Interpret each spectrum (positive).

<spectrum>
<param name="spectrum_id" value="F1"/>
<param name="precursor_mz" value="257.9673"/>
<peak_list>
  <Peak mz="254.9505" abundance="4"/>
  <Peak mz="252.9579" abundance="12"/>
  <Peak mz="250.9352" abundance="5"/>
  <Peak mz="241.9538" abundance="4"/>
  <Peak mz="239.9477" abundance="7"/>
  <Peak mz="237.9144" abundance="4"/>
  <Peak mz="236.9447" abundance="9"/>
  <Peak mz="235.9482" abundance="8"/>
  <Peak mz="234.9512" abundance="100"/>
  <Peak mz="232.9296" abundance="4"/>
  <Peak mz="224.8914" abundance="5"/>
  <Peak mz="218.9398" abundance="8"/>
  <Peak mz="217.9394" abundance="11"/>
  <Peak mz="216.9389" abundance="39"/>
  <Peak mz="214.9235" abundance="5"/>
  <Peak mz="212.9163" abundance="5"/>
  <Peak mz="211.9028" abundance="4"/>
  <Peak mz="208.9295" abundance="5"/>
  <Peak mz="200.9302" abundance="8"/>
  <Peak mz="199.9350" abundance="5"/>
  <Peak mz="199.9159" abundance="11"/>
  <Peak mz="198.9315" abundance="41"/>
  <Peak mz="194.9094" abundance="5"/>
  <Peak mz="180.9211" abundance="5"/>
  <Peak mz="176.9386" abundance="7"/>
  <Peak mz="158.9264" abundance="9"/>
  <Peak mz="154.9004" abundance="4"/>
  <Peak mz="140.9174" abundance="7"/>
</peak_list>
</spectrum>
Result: Reads as inorganic or metal-containing ion. RT = 799 s

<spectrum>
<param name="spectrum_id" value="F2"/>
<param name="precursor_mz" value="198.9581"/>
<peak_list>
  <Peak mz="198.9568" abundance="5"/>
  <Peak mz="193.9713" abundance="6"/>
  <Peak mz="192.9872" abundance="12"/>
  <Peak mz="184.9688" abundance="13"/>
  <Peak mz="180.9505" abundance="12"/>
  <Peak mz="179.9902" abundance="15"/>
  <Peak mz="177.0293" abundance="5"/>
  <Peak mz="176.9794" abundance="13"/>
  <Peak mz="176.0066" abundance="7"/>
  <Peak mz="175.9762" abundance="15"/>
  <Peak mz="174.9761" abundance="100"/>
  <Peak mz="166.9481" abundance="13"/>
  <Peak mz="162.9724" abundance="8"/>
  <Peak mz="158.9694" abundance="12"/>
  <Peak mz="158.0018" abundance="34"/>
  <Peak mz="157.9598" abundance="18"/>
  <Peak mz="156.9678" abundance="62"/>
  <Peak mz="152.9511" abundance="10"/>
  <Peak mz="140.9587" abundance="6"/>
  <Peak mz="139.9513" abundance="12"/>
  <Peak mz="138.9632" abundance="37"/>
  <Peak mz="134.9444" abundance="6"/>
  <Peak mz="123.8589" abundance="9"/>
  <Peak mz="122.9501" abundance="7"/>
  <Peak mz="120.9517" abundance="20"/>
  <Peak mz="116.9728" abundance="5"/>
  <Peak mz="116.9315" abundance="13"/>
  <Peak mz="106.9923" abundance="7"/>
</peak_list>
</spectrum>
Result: Reads as inorganic or metal-containing ion. RT = 798 s

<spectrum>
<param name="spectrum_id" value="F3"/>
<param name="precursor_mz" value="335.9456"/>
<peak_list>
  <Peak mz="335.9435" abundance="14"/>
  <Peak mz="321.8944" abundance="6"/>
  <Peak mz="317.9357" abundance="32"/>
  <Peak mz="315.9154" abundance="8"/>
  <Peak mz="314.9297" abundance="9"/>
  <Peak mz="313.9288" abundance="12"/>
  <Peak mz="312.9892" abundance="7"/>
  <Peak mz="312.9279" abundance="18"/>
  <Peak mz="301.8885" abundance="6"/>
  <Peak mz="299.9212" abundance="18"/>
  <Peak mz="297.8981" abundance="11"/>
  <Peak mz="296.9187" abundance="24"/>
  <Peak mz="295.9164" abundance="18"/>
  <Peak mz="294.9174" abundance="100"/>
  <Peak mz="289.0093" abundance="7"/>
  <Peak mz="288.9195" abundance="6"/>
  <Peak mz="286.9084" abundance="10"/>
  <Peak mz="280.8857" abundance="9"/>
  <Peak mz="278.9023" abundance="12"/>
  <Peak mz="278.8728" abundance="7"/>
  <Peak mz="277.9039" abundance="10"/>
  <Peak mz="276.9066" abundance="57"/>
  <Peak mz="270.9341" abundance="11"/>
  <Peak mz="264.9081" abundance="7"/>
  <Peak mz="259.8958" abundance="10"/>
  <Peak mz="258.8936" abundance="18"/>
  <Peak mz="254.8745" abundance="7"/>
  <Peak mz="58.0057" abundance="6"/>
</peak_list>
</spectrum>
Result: Reads as inorganic or metal-containing ion. This scan alone may not settle the call. RT = 786 s

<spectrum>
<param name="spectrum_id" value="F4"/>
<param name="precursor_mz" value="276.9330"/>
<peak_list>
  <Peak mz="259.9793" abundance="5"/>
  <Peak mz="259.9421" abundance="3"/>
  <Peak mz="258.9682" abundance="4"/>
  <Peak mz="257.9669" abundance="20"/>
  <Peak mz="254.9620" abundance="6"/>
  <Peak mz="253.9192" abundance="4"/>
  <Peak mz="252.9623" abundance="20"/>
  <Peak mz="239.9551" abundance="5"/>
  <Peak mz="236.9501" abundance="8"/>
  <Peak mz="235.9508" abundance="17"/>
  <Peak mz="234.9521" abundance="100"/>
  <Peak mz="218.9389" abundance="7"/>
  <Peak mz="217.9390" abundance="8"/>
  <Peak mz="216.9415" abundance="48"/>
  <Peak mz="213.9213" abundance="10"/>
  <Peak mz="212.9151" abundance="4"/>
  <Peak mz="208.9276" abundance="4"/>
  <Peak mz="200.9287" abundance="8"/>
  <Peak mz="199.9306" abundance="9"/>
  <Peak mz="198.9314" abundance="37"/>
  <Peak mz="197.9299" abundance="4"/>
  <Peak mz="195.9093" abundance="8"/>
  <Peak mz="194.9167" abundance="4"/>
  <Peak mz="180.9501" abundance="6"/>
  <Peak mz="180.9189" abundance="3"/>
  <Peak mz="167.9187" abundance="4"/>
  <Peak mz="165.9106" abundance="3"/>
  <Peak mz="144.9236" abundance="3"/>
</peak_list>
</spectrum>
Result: Reads as inorganic or metal-containing ion. RT = 807 s

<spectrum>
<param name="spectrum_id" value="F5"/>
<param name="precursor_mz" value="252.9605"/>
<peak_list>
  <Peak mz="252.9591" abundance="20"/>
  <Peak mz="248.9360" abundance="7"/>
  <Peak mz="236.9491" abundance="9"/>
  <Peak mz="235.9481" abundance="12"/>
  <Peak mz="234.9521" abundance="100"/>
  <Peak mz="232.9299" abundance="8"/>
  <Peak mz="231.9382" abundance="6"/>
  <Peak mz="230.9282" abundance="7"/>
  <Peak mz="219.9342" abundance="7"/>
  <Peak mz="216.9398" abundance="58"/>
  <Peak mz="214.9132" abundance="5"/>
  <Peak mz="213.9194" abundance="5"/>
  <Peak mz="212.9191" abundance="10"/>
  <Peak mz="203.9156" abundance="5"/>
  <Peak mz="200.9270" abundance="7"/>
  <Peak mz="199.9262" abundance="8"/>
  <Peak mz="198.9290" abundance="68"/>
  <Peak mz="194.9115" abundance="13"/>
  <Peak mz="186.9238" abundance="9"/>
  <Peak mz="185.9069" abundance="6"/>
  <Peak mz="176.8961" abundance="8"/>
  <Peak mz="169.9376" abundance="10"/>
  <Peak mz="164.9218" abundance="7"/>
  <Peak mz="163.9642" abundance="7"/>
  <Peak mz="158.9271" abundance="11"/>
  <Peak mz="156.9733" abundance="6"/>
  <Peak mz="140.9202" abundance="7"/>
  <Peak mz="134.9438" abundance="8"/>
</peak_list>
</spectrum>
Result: Reads as inorganic or metal-containing ion. This scan alone may not settle the call. RT = 803 s

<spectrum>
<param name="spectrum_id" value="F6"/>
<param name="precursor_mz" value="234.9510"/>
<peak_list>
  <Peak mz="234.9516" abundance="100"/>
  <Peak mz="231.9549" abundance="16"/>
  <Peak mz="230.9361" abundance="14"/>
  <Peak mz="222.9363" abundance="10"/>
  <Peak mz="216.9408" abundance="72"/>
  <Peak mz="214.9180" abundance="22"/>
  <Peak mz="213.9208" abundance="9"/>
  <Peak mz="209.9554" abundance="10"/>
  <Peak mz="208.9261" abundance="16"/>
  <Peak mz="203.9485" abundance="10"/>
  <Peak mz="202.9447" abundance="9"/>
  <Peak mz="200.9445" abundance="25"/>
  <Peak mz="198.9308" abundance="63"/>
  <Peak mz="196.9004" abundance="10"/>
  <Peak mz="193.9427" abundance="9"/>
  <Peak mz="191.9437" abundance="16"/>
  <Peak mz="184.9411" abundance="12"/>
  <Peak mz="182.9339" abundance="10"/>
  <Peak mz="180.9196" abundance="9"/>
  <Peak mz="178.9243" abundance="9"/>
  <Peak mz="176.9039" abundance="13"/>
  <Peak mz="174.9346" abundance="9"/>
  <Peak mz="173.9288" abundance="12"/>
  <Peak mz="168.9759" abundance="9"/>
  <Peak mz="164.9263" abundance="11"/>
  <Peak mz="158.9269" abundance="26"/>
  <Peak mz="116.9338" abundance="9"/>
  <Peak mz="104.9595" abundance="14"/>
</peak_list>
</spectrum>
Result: Mass differences fit H2O to 216.9408, 2 H2O to 198.9308, 3 H2O to 180.9196. RT = 802 s

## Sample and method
MS platform: maXis
Time: day 14 (visit 2)
Clinical group: chronic periodontitis
Method: C18 reversed-phase UPLC, maXis Q-TOF, positive ESI
Dataset: Periodontitis
